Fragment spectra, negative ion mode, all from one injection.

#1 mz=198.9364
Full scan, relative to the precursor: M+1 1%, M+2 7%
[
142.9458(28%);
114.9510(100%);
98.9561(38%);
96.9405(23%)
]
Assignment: Likely inorganic or metal-containing ion. Confidence 0.80. RT = 2.2 min CE 35.

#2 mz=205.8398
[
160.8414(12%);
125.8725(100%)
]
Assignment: Likely inorganic or metal-containing ion. Confidence 0.80. RT = 2.2 min CE 35.

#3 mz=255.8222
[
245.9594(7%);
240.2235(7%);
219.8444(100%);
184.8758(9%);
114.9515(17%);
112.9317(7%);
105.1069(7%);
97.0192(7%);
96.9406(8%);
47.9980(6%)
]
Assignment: Likely inorganic or metal-containing ion. A better scan would help confirm this. Confidence 0.78. RT = 2.2 min CE 35.

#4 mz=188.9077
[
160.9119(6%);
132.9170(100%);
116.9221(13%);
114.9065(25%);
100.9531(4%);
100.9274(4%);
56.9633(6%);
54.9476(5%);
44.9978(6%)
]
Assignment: Likely inorganic or metal-containing ion. Confidence 0.80. RT = 2.3 min CE 35.

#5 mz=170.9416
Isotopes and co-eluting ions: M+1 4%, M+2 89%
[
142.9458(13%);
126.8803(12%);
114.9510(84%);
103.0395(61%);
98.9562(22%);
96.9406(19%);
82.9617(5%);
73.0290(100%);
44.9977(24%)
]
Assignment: Likely inorganic or metal-containing ion. Confidence 0.80. RT = 2.3 min CE 35.

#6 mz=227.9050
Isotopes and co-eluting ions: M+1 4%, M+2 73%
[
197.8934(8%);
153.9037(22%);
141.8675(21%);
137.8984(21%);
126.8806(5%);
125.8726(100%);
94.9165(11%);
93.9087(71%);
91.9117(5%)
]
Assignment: Likely inorganic or metal-containing ion. Confidence 0.80. RT = 2.3 min CE 35.

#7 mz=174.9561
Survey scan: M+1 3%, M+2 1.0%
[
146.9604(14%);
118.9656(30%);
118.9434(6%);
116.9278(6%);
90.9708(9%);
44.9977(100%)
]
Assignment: Likely inorganic or metal-containing ion. Confidence 0.80. RT = 2.3 min CE 35.

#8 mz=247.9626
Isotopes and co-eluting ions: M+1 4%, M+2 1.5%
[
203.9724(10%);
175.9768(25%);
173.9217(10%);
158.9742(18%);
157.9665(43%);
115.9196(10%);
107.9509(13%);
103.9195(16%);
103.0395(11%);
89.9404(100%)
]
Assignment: Likely inorganic or metal-containing ion. Confidence 0.80. RT = 2.3 min CE 35.

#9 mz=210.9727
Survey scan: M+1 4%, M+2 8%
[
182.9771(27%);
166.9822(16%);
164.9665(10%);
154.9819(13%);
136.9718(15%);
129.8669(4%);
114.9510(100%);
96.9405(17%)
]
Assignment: Likely inorganic or metal-containing ion. Confidence 0.80. RT = 2.3 min CE 35.

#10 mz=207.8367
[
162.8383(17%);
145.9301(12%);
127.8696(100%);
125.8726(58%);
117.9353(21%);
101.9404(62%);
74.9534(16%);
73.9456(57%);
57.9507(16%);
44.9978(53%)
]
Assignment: Likely inorganic or metal-containing ion. Confidence 0.80. The spectrum may be mixed. RT = 2.3 min CE 35.

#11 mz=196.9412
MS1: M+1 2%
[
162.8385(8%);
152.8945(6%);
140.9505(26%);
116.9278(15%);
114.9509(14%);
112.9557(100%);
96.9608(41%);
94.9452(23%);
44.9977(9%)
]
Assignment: Likely inorganic or metal-containing ion. Confidence 0.80. RT = 2.3 min CE 35.

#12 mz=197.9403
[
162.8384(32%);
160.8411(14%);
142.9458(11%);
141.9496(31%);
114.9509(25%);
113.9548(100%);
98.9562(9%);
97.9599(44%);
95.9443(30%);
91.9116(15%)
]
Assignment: Likely inorganic or metal-containing ion. Confidence 0.80. The spectrum may be mixed. RT = 2.3 min CE 35.

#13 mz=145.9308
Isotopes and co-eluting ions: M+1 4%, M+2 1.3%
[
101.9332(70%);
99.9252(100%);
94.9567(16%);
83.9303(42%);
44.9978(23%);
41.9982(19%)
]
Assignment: Likely inorganic or metal-containing ion. Confidence 0.80. RT = 2.3 min CE 35.

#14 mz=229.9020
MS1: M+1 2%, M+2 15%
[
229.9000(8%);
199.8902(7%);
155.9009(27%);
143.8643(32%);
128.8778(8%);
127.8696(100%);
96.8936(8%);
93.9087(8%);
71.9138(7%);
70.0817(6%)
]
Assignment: Likely inorganic or metal-containing ion. Confidence 0.65. RT = 2.3 min CE 35.

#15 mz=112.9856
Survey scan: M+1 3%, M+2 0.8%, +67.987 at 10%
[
68.9953(100%) (CF3- (loss of CO2));
44.9977(48%)
]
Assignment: Likely Trifluoroacetic acid, O=C(O)C(F)(F)F (C2HF3O2, [M-H]-). Class: Carboxylic acids and derivatives. Confidence 0.81. RT = 2.3 min CE 35.
Ranked candidates for C2HF3O2 [M-H]-: 0.81 Trifluoroacetic acid, O=C(O)C(F)(F)F; 0.19 other

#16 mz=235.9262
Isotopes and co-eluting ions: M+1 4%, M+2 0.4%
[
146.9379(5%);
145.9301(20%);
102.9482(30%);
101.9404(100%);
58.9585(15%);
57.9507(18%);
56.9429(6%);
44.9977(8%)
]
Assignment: Likely inorganic or metal-containing ion. Confidence 0.80. RT = 2.3 min CE 35.

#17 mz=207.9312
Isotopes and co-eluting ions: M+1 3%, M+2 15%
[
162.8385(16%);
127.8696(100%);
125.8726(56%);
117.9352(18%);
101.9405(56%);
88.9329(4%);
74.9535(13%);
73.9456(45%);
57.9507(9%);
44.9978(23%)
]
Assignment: Likely inorganic or metal-containing ion. Confidence 0.80. RT = 2.3 min CE 35.

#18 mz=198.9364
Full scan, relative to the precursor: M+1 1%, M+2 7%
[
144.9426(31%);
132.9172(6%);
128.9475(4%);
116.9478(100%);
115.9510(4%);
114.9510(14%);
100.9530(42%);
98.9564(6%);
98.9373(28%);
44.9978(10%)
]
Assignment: Likely inorganic or metal-containing ion. Confidence 0.80. RT = 2.3 min CE 35.

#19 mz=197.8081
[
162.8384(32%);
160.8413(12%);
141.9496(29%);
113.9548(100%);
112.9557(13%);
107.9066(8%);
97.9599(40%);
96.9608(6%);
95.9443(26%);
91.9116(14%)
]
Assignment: Likely inorganic or metal-containing ion. Confidence 0.80. The spectrum may be mixed. RT = 2.3 min CE 35.

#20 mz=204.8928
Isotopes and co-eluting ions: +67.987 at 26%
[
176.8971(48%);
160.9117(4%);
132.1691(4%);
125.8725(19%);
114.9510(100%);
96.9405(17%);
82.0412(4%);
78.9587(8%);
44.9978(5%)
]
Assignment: Likely inorganic or metal-containing ion. Confidence 0.80. RT = 2.3 min CE 35.

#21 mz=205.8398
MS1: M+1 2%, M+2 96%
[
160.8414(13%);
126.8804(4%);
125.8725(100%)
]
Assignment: Likely inorganic or metal-containing ion. Confidence 0.80. RT = 2.3 min CE 35.

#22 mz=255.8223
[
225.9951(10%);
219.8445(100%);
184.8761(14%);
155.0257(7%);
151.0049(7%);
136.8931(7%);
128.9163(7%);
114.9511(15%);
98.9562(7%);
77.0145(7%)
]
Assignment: Likely inorganic or metal-containing ion. A better scan would help confirm this. Confidence 0.78. RT = 2.3 min CE 35.

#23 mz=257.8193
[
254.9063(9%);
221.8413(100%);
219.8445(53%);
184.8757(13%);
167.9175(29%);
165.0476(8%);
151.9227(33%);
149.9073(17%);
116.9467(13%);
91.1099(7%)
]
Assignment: Likely inorganic or metal-containing ion. Confidence 0.80. RT = 2.3 min CE 35.

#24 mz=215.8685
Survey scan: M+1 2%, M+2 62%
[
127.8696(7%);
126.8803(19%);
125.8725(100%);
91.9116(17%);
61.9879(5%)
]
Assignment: Likely inorganic or metal-containing ion. Confidence 0.80. RT = 2.3 min CE 35.

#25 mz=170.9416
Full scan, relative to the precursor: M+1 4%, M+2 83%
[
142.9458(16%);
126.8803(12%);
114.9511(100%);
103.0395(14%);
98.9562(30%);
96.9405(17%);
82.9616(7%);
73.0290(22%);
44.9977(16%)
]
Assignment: Likely inorganic or metal-containing ion. Confidence 0.80. RT = 2.3 min CE 35.

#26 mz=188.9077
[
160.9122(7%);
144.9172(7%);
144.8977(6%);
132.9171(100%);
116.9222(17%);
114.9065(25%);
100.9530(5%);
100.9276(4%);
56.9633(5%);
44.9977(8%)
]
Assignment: Likely inorganic or metal-containing ion. Confidence 0.80. RT = 2.3 min CE 35.

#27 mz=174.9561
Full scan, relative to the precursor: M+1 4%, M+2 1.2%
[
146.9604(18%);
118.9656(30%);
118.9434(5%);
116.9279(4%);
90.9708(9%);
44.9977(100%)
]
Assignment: Likely inorganic or metal-containing ion. Confidence 0.80. RT = 2.3 min CE 35.

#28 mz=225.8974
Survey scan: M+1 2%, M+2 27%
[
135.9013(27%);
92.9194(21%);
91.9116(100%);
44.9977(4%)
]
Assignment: Likely inorganic or metal-containing ion. Confidence 0.80. RT = 2.3 min CE 35.

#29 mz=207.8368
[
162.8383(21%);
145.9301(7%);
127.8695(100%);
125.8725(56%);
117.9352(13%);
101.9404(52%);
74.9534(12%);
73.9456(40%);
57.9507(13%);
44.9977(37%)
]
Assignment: Likely inorganic or metal-containing ion. Confidence 0.80. RT = 2.3 min CE 35.

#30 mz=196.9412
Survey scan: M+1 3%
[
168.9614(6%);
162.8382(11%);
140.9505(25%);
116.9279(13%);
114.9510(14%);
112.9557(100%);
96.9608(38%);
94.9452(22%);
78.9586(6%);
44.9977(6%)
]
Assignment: Likely inorganic or metal-containing ion. Confidence 0.80. RT = 2.3 min CE 35.

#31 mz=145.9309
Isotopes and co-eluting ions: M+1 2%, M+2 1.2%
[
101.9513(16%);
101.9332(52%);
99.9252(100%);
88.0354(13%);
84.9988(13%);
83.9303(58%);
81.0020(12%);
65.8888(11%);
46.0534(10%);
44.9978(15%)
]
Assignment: Likely inorganic or metal-containing ion. Confidence 0.80. RT = 2.3 min CE 35.

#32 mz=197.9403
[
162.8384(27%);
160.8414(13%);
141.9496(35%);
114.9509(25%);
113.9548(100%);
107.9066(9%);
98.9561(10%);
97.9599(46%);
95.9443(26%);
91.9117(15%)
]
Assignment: Likely inorganic or metal-containing ion. Confidence 0.80. The spectrum may be mixed. RT = 2.3 min CE 35.

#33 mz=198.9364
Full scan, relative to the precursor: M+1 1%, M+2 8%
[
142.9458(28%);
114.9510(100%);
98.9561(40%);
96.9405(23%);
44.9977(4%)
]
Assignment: Likely inorganic or metal-containing ion. Confidence 0.80. RT = 2.3 min CE 35.

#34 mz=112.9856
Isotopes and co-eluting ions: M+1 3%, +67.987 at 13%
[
68.9953(100%) (CF3- (loss of CO2));
44.9977(52%)
]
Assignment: Likely Trifluoroacetic acid, O=C(O)C(F)(F)F (C2HF3O2, [M-H]-). Class: Carboxylic acids and derivatives. Confidence 0.81. RT = 2.3 min CE 35.
Ranked candidates for C2HF3O2 [M-H]-: 0.81 Trifluoroacetic acid, O=C(O)C(F)(F)F; 0.19 other

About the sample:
Species: Homo sapiens
Acquired on: Thermo Orbitrap Fusion Lumos Tribrid
Material: bone marrow serum
Treatment: CD19 CAR T cell therapy
Clinical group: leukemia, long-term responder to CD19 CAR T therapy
Time: day 28 after CAR T infusion
Method: reversed-phase negative
This injection: sample source: Bone marrow serum
Title: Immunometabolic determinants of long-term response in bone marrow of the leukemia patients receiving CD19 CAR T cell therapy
